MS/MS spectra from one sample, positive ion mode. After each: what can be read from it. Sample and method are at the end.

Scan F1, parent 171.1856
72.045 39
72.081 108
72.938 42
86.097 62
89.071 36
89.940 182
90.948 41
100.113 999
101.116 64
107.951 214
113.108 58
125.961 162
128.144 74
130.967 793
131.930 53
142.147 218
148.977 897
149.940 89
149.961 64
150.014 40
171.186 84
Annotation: The ion is C10H23N2+. A better scan would help confirm this. Some main peaks are unassigned, so the spectrum may be mixed. RT 0.1 min.

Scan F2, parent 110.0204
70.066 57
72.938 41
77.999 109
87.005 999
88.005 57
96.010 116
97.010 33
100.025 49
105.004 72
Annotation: Probably not a sample metabolite as such: magnesium adduct ion, MgC2H4N3O+. A better scan would help confirm this. (p = 0.89). RT 0.1 min.

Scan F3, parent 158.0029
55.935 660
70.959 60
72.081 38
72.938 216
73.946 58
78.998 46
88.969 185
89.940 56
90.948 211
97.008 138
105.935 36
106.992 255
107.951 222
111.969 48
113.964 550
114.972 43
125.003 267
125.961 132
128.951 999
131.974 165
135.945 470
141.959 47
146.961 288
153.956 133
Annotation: Reads as inorganic or metal-containing ion. (p = 0.80). RT 0.1 min.

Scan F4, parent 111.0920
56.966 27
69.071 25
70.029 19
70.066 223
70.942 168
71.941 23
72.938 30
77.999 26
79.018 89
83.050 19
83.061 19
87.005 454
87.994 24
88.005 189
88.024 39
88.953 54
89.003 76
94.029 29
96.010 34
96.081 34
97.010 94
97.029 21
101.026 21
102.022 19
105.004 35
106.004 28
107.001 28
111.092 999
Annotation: Tentative composition C6H11N2+. A better scan would help confirm this. RT 0.1 min.

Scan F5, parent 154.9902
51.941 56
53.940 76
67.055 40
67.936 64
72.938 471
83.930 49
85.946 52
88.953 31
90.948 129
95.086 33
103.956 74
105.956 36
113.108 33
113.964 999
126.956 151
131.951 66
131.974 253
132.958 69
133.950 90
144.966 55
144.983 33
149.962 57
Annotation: Reads as inorganic or metal-containing ion. (p = 0.80). RT 0.2 min.

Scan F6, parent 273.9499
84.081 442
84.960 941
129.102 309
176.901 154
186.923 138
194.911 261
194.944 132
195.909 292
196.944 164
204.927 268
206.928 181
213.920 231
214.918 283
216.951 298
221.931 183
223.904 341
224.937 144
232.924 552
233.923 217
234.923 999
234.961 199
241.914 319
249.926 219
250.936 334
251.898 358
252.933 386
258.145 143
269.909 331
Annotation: Reads as inorganic or metal-containing ion. (p = 0.80). RT 0.2 min.

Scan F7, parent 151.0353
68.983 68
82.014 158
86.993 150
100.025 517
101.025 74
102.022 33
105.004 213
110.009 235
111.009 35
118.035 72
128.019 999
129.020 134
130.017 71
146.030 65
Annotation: Probably not a sample metabolite as such: magnesium adduct ion, MgC5H7N2O2+. (p = 0.79). RT 0.2 min.

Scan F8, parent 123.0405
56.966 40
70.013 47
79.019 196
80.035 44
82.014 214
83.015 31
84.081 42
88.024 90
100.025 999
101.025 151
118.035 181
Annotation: Probably not a sample metabolite as such: magnesium adduct ion, MgC4H7N2O+. (p = 0.60). RT 0.2 min.

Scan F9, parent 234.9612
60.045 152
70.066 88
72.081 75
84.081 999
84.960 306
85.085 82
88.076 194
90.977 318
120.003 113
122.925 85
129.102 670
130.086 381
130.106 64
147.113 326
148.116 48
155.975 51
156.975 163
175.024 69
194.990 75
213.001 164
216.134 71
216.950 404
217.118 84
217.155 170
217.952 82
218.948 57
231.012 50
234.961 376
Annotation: Neutral losses: H2O to 216.950. RT 0.2 min.

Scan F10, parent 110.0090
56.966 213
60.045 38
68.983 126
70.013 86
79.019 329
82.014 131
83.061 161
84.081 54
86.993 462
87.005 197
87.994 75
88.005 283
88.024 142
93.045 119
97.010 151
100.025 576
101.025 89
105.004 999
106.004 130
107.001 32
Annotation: Probably not a sample metabolite as such: magnesium adduct ion, MgC3H4NO2+. (p = 0.71). RT 0.2 min.

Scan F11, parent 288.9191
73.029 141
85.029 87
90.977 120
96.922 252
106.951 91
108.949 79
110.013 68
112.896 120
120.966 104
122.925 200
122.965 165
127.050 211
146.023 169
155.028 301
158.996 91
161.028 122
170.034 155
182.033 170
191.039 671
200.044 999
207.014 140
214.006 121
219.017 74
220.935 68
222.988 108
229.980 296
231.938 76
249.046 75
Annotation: Reads as inorganic or metal-containing ion. A better scan would help confirm this. (p = 0.78). RT 0.2 min.

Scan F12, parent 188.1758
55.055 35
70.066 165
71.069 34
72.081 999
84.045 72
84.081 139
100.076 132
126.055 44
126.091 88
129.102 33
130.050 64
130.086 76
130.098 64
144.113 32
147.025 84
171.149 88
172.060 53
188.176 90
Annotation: Likely N1-Acetylspermidine, CC(=O)NCCCNCCCCN (C9H21N3O, [M+H]+). Likely class: Carboximidic acids and derivatives. (p = 0.74). RT 0.2 min.
Fragment ions: 70.066: C4H8N+ | 72.081: C4H10N+ | 84.045: C4H6NO+ | 84.081: C5H10N+ | 100.076: C5H10NO+ | 130.098: C5H12N3O+ | 171.149: C9H19N2O+ | 188.176: C9H22N3O+ (precursor)
Chance of each structure for C9H21N3O [M+H]+: N1-Acetylspermidine, CC(=O)NCCCNCCCCN: 0.74 | N8-Acetylspermidine, CC(=O)NCCCCNCCCN: 0.03 | something else: 0.23

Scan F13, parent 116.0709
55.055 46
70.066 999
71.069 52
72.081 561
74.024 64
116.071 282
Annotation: Tentatively Proline, O=C(O)C1CCCN1 (C5H9NO2, [M+H]+). (p = 0.66). RT 0.3 min.
Fragment ions: 55.055: C4H7+ | 70.066: C4H8N+ | 72.081: C4H10N+ | 74.024: C2H4NO2+ | 116.071: C5H10NO2+ (precursor)
Chance of each structure for C5H9NO2 [M+H]+: Proline, O=C(O)C1CCCN1: 0.66 | 2-imino-3-methylbutanoic acid, CC(C)C(=N)C(=O)O: 0.04 | 2-(prop-1-enylamino)acetic acid, CC=CNCC(=O)O: 0.03 | something else: 0.27

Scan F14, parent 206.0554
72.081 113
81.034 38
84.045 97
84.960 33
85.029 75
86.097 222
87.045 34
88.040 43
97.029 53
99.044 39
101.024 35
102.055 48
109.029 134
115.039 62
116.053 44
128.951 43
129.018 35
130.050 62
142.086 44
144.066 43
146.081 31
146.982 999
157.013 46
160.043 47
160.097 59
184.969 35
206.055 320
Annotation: Tentatively Phosphocholine, C[N+](C)(C)CCOP(=O)([O-])O (C5H14NO4P, [M+Na]+). (p = 0.57). RT 0.3 min.
Fragment ions: 72.081: C4H10N+ | 84.045: C4H6NO+ | 86.097: C5H12N+ | 146.982: C2H5NaO4P+ | 206.055: C5H14NNaO4P+ (precursor)
Chance of each structure for C5H14NO4P [M+Na]+: Phosphocholine, C[N+](C)(C)CCOP(=O)([O-])O: 0.57 | something else: 0.43

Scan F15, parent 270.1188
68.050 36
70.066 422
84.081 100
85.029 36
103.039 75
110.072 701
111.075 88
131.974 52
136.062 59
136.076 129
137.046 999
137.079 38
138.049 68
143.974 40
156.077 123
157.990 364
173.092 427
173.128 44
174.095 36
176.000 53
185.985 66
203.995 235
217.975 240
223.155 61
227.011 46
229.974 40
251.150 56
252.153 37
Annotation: Fragments with one fitting formula: 173.092 C7H13N2O3+, 156.077 C6H10N3O2+, 137.046 C5H5N4O+, 136.062 C5H6N5+, 110.072 C5H8N3+, 103.039 C4H7O3+. RT 0.3 min.

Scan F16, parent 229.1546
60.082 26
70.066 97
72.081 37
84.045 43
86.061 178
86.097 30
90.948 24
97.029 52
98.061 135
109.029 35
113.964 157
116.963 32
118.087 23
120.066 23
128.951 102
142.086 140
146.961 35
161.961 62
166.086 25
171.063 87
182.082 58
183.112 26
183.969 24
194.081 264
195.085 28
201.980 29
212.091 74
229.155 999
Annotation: Tentative composition C11H21N2O3+. RT 0.3 min.

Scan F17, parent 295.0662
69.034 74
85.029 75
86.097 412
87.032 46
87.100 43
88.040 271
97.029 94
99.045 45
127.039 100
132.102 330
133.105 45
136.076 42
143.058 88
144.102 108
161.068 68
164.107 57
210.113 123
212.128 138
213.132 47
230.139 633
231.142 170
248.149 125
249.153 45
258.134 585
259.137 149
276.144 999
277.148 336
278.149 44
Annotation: Fragments with one fitting formula: 127.039 C6H7O3+, 97.029 C5H5O2+, 88.040 C3H6NO2+, 86.097 C5H12N+. RT 0.3 min.

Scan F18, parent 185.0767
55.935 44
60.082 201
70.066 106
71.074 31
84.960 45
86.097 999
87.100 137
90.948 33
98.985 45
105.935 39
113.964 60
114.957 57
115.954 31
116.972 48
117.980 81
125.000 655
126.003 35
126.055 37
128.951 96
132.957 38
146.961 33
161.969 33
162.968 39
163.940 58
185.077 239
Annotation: The ion is C5H15NO4P+. Likely class: Organonitrogen compounds. The selected precursor is its M+1 isotope peak. (p = 0.98). RT 0.3 min.

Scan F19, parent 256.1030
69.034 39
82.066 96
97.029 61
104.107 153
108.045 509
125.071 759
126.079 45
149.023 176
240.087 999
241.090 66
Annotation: The ion is C8H18NO8+. A better scan would help confirm this. Some main peaks are unassigned, so the spectrum may be mixed. RT 0.4 min.

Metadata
Sample origin: Homo sapiens
Instrument: Q Exactive
Study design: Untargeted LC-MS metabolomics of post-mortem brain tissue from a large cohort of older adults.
Material: brain tissue
Dataset: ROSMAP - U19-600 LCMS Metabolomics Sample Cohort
